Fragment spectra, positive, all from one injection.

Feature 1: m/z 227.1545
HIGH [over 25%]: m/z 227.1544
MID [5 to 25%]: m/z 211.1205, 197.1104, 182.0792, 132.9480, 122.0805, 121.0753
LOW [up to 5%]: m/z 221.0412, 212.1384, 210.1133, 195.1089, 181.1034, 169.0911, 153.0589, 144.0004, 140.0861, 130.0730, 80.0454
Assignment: Best ion formula, uncertain: C15H19N2+. RT = 236 s

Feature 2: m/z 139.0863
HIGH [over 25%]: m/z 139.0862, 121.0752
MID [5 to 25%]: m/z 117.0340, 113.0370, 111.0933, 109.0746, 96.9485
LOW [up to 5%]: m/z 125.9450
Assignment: Likely formula C7H10N2O ([M+H]+, ion C7H11N2O+). This scan alone may not settle the call. RT = 233 s.
Structure candidates for C7H10N2O [M+H]+, most likely first: 2-(3-methylpyrazin-2-yl)ethanol, Cc1nccnc1CCO (27%) | 2-(6-methylpyrazin-2-yl)ethanol, Cc1cncc(CCO)n1 (19%) | 2-(5-methylpyrazin-2-yl)ethanol, Cc1cnc(CCO)cn1 (4%) | 3-(2-methyl-1H-imidazol-5-yl)prop-2-en-1-ol, Cc1ncc(C=CCO)[nH]1 (3%) | something else (47%)
Peak assignments: 139.0862 C7H11N2O+ (precursor) | 121.0752 C7H9N2+ loss of H2O | 109.0746 C6H9N2+ loss of CH2O

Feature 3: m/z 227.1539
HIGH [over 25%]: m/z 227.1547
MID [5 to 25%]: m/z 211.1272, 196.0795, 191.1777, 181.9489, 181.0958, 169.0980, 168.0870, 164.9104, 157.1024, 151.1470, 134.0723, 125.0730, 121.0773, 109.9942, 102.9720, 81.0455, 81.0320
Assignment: Best ion formula, uncertain: C15H19N2+. This scan alone may not settle the call. RT = 237 s

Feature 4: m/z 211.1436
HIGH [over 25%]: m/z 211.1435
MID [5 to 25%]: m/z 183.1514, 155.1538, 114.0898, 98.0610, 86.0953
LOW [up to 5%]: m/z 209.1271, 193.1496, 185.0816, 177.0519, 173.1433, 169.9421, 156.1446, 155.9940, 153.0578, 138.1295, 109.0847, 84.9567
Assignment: Tentatively Cyclo(proline-leucine), CC(C)CC1NC(=O)C2CCCN2C1=O or a related isomer (C11H18N2O2, [M+H]+). Likely class: Carboxylic acids and derivatives. RT = 259 s.
Structure candidates for C11H18N2O2 [M+H]+, most likely first: Cyclo(proline-leucine), CC(C)CC1NC(=O)C2CCCN2C1=O (57%) | CCCCC1NC(=O)C2CCCN2C1=O (8%) | something else (35%)
Peak assignments: 211.1435 C11H19N2O2+ (precursor) | 155.1538 C9H19N2+ loss of C2O2 | 114.0898 C6H12NO+ loss of C5H7NO | 98.0610 C5H8NO+ | 86.0953 C5H12N+

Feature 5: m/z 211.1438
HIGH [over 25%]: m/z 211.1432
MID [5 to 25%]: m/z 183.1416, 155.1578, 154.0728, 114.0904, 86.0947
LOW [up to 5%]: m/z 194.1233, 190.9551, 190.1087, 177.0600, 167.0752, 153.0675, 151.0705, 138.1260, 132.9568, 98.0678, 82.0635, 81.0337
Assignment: Tentatively Cyclo(proline-leucine), CC(C)CC1NC(=O)C2CCCN2C1=O or a related isomer (C11H18N2O2, [M+H]+). Likely class: Carboxylic acids and derivatives. RT = 251 s.
Structure candidates for C11H18N2O2 [M+H]+, most likely first: Cyclo(proline-leucine), CC(C)CC1NC(=O)C2CCCN2C1=O (58%) | CCCCC1NC(=O)C2CCCN2C1=O (7%) | something else (35%)
Peak assignments: 211.1432 C11H19N2O2+ (precursor) | 138.1260 C9H16N+ loss of C2H3NO2 | 114.0904 C6H12NO+ loss of C5H7NO | 86.0947 C5H12N+ | 82.0635 C5H8N+ | 81.0337 C5H5O+

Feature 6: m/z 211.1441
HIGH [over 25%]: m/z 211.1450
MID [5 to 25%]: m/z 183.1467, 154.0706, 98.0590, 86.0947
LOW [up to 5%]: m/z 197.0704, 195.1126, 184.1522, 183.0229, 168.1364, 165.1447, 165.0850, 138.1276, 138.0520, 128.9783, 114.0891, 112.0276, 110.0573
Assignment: Tentatively Cyclo(proline-leucine), CC(C)CC1NC(=O)C2CCCN2C1=O or a related isomer (C11H18N2O2, [M+H]+). RT = 263 s

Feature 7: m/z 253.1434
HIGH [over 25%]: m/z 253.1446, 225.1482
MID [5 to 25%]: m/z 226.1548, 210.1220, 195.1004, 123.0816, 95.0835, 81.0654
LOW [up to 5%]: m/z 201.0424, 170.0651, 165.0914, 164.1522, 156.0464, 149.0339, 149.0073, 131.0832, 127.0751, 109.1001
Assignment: Candidate ion formulas, none certain: C14H21O4+ (40% of fragment height). Losses from the precursor: CO to 225.1482. Fragments with one fitting formula: 123.0816 C8H11O+. RT = 234 s

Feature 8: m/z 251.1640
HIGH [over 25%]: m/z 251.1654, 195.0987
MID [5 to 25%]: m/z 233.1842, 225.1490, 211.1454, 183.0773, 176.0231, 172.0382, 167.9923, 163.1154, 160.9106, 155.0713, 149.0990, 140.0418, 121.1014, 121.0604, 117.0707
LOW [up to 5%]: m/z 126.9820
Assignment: Ion formula C15H23O3+; adduct and structure open. This scan alone may not settle the call. Much of the strong signal is not assigned to this ion. RT = 246 s

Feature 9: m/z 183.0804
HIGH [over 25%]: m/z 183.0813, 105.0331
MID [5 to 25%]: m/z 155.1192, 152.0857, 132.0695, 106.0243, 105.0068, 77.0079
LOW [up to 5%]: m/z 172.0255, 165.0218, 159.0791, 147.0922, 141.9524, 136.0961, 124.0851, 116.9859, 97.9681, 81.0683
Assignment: [M+H]+ of C13H10O; best candidate, uncertain: Benzophenone, O=C(c1ccccc1)c1ccccc1. RT = 235 s.
Structure candidates for C13H10O [M+H]+, most likely first: Benzophenone, O=C(c1ccccc1)c1ccccc1 (57%) | something else (43%)
Peak assignments: 183.0813 C13H11O+ (precursor) | 105.0331 C7H5O+ loss of C6H6

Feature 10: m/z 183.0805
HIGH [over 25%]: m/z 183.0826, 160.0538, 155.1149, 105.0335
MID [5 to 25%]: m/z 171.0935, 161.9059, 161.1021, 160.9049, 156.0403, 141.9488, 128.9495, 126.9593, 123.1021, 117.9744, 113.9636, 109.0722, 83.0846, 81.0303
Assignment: Losses from the precursor: C6H6 to 105.0335. RT = 238 s

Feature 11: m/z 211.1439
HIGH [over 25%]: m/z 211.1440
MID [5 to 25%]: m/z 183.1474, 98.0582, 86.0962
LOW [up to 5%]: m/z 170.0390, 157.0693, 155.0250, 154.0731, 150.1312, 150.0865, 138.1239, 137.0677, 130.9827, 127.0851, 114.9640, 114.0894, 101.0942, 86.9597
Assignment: Tentatively Cyclo(proline-leucine), CC(C)CC1NC(=O)C2CCCN2C1=O or a related isomer (C11H18N2O2, [M+H]+). Likely class: Carboxylic acids and derivatives. RT = 232 s.
Structure candidates for C11H18N2O2 [M+H]+, most likely first: Cyclo(proline-leucine), CC(C)CC1NC(=O)C2CCCN2C1=O (57%) | CCCCC1NC(=O)C2CCCN2C1=O (3%) | something else (40%)
Peak assignments: 211.1440 C11H19N2O2+ (precursor) | 183.1474 C10H19N2O+ loss of CO | 127.0851 C6H11N2O+ loss of C5H8O | 101.0942 C6H13O+ | 98.0582 C5H8NO+ | 86.0962 C5H12N+

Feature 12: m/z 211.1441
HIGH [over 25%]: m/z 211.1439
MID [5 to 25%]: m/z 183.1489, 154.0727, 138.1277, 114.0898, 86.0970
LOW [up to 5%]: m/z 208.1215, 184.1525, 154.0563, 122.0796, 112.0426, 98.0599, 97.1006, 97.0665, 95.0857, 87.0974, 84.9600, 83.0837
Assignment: Tentatively Cyclo(proline-leucine), CC(C)CC1NC(=O)C2CCCN2C1=O or a related isomer (C11H18N2O2, [M+H]+). Likely class: Carboxylic acids and derivatives. RT = 233 s.
Structure candidates for C11H18N2O2 [M+H]+, most likely first: Cyclo(proline-leucine), CC(C)CC1NC(=O)C2CCCN2C1=O (57%) | something else (43%)
Peak assignments: 211.1439 C11H19N2O2+ (precursor) | 183.1489 C10H19N2O+ loss of CO | 138.1277 C9H16N+ loss of C2H3NO2 | 114.0898 C6H12NO+ loss of C5H7NO | 98.0599 C5H8NO+ | 97.1006 C7H13+ | 95.0857 C7H11+ | 86.0970 C5H12N+ | 83.0837 C6H11+

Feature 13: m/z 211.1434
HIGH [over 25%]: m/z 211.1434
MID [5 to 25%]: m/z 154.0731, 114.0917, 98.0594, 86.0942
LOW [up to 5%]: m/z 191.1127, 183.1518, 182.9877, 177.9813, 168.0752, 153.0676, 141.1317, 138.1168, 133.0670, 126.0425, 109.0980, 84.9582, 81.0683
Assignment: Ion formula C11H19N2O2+; adduct and structure open. RT = 253 s

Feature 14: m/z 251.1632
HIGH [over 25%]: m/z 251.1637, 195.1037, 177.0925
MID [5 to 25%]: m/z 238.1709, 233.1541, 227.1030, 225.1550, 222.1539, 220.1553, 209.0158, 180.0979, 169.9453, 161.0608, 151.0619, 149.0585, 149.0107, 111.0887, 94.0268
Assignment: Best ion formula, uncertain: C15H23O3+. This scan alone may not settle the call. RT = 247 s

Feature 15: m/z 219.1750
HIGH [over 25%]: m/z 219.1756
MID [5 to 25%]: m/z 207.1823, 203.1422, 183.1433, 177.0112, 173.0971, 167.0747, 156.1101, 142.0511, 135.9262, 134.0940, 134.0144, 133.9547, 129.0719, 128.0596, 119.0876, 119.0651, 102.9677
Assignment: Best ion formula, uncertain: C15H23O+. This scan alone may not settle the call. RT = 245 s

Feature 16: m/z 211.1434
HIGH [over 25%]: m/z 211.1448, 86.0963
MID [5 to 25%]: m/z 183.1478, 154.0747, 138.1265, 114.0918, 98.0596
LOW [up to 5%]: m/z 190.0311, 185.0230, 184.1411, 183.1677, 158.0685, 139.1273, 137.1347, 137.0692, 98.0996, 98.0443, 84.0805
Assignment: Tentatively Cyclo(proline-leucine), CC(C)CC1NC(=O)C2CCCN2C1=O or a related isomer (C11H18N2O2, [M+H]+). Likely class: Carboxylic acids and derivatives. RT = 251 s.
Structure candidates for C11H18N2O2 [M+H]+, most likely first: Cyclo(proline-leucine), CC(C)CC1NC(=O)C2CCCN2C1=O (43%) | something else (57%)
Peak assignments: 211.1448 C11H19N2O2+ (precursor) | 183.1478 C10H19N2O+ loss of CO | 138.1265 C9H16N+ loss of C2H3NO2 | 137.0692 C7H9N2O+ loss of C4H10O | 114.0918 C6H12NO+ loss of C5H7NO | 98.0596 C5H8NO+ | 86.0963 C5H12N+ | 84.0805 C5H10N+

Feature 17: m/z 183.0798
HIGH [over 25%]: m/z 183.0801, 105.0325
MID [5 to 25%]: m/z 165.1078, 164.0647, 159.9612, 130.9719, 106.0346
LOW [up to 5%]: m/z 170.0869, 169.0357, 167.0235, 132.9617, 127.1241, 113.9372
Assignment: Likely formula C13H10O ([M+H]+, ion C13H11O+). This scan alone may not settle the call. RT = 234 s.
Structure candidates for C13H10O [M+H]+, most likely first: Benzophenone, O=C(c1ccccc1)c1ccccc1 (19%) | Atractylodin, CC=CC#CC#CC=Cc1ccco1 (3%) | something else (78%)
Peak assignments: 183.0801 C13H11O+ (precursor) | 105.0325 C7H5O+ loss of C6H6

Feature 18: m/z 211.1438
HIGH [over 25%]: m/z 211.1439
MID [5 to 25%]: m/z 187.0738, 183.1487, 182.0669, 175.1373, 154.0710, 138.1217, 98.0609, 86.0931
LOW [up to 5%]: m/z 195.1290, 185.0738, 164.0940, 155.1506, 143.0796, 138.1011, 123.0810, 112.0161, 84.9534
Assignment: Tentatively Cyclo(proline-leucine), CC(C)CC1NC(=O)C2CCCN2C1=O or a related isomer (C11H18N2O2, [M+H]+). RT = 256 s

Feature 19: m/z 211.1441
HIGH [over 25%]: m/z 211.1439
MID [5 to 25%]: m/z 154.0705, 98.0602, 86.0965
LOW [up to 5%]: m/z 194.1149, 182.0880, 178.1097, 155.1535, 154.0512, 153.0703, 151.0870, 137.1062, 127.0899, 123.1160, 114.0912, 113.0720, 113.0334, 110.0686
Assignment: Tentatively Cyclo(proline-leucine), CC(C)CC1NC(=O)C2CCCN2C1=O or a related isomer (C11H18N2O2, [M+H]+). Likely class: Carboxylic acids and derivatives. RT = 266 s.
Structure candidates for C11H18N2O2 [M+H]+, most likely first: Cyclo(proline-leucine), CC(C)CC1NC(=O)C2CCCN2C1=O (57%) | CCCCC1NC(=O)C2CCCN2C1=O (5%) | something else (38%)
Peak assignments: 211.1439 C11H19N2O2+ (precursor) | 155.1535 C9H19N2+ loss of C2O2 | 151.0870 C8H11N2O+ loss of C3H8O | 137.1062 C8H13N2+ loss of C3H6O2 | 123.1160 C9H15+ loss of C2H4N2O2 | 114.0912 C6H12NO+ loss of C5H7NO | 113.0720 C5H9N2O+ loss of C6H10O | 113.0334 C4H5N2O2+ loss of C7H14 | 98.0602 C5H8NO+ | 86.0965 C5H12N+

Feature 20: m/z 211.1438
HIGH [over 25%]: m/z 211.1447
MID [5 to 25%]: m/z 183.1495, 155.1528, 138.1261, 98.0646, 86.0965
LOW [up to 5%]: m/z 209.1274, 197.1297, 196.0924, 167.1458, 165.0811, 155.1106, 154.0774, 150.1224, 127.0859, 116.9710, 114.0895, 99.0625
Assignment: Tentatively Cyclo(proline-leucine), CC(C)CC1NC(=O)C2CCCN2C1=O or a related isomer (C11H18N2O2, [M+H]+). RT = 238 s

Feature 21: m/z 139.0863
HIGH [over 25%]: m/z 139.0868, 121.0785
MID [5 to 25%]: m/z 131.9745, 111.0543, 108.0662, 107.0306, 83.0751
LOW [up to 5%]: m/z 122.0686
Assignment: Best ion formula, uncertain: C7H11N2O+. RT = 230 s

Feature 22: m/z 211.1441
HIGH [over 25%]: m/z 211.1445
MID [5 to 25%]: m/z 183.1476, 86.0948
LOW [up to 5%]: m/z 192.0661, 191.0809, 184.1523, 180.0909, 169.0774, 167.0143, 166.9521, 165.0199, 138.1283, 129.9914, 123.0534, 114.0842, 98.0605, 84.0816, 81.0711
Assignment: Best ion formula, uncertain: C11H19N2O2+. RT = 233 s

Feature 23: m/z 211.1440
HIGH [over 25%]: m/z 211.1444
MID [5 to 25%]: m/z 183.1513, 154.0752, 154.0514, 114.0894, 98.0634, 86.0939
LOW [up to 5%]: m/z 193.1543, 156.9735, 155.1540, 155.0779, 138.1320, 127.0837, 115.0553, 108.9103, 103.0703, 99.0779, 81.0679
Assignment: Best ion formula, uncertain: C11H19N2O2+. RT = 262 s

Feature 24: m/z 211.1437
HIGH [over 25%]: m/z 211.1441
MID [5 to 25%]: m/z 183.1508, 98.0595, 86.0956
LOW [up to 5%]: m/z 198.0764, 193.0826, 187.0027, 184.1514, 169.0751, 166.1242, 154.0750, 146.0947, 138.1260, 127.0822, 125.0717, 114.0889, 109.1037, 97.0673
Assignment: Tentatively Cyclo(proline-leucine), CC(C)CC1NC(=O)C2CCCN2C1=O or a related isomer (C11H18N2O2, [M+H]+). RT = 253 s

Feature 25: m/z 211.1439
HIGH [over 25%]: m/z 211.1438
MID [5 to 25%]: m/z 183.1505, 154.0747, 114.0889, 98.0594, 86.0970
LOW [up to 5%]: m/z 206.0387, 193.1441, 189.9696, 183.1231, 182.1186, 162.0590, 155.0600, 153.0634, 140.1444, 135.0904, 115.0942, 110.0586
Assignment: Likely formula C11H18N2O2 ([M+H]+, ion C11H19N2O2+). Likely class: Carboxylic acids and derivatives. RT = 265 s.
Structure candidates for C11H18N2O2 [M+H]+, most likely first: Cyclo(proline-leucine), CC(C)CC1NC(=O)C2CCCN2C1=O (43%) | CCCCC1NC(=O)C2CCCN2C1=O (3%) | something else (54%)
Peak assignments: 211.1438 C11H19N2O2+ (precursor) | 183.1505 C10H19N2O+ loss of CO | 182.1186 C10H16NO2+ loss of CH3N | 140.1444 C9H18N+ loss of C2HNO2 | 135.0904 C8H11N2+ loss of C3H8O2 | 110.0586 C6H8NO+ | 98.0594 C5H8NO+ | 86.0970 C5H12N+

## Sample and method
Sample origin: Escherichia coli
Instrument: maXis 4G
Study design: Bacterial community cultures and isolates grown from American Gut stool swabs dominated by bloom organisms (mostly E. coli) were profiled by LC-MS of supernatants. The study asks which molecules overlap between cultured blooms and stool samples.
Material: culture supernatant
Medium: tryptic soy broth
Extract: solid-phase extraction, methanol eluate
Title: AMG Bloom Attack
